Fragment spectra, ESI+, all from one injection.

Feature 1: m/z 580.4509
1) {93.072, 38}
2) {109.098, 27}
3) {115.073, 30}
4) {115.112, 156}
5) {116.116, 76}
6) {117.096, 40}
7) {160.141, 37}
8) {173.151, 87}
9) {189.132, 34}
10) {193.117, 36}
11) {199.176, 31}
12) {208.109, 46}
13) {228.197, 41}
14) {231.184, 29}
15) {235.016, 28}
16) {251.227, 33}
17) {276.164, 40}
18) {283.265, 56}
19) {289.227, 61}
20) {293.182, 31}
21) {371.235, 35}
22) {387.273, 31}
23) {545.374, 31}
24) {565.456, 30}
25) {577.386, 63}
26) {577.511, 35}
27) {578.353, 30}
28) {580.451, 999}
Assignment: Best ion formula, uncertain: C32H63NNaO6+. This ion alone may not settle the call. tR 8.6 min.

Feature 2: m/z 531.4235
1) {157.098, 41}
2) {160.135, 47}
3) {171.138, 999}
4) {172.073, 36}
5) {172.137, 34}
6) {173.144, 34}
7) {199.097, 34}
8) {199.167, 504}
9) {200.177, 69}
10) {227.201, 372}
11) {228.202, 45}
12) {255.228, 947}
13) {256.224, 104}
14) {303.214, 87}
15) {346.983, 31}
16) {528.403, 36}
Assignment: Best ion formula, uncertain: C30H59O7+. Estimated probability 0.59. tR 8.8 min.
Annotated peaks: m/z 303.214 C16H31O5+; m/z 227.201 C14H27O2+; m/z 199.167 C12H23O2+; m/z 171.138 C10H19O2+

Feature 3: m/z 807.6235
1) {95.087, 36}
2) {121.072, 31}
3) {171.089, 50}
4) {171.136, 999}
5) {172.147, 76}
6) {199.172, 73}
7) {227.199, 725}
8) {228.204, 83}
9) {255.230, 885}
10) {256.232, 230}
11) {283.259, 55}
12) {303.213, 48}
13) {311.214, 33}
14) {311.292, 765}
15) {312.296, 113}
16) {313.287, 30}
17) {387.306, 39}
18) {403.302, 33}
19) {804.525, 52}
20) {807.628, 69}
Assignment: Best ion formula, uncertain: C44H87O12+. Estimated probability 0.51. tR 9.4 min.
Annotated peaks: m/z 807.628 C44H87O12+ precursor; m/z 311.292 C20H39O2+; m/z 303.213 C23H27+; m/z 255.230 C16H31O2+; m/z 227.199 C14H27O2+; m/z 171.136 C10H19O2+

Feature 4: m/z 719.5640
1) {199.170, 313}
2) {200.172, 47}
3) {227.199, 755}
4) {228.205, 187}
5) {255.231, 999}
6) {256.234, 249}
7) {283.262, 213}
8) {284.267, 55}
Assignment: Best ion formula, uncertain: C40H79O10+. This ion alone may not settle the call. Estimated probability 0.82. tR 9.5 min.
Annotated peaks: m/z 283.262 C18H35O2+; m/z 255.231 C16H31O2+; m/z 227.199 C14H27O2+; m/z 199.170 C12H23O2+

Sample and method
Species: Homo sapiens
MS platform: maXis
Study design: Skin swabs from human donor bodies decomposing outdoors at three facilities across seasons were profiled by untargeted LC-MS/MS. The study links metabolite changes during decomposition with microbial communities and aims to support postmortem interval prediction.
Sample metadata: clinical group: deceased; extract: 80% methanol; method: reverse phase C18, positive ESI, maXis II; treatment: decomposition of donor body outdoors; material: skin swab
Study: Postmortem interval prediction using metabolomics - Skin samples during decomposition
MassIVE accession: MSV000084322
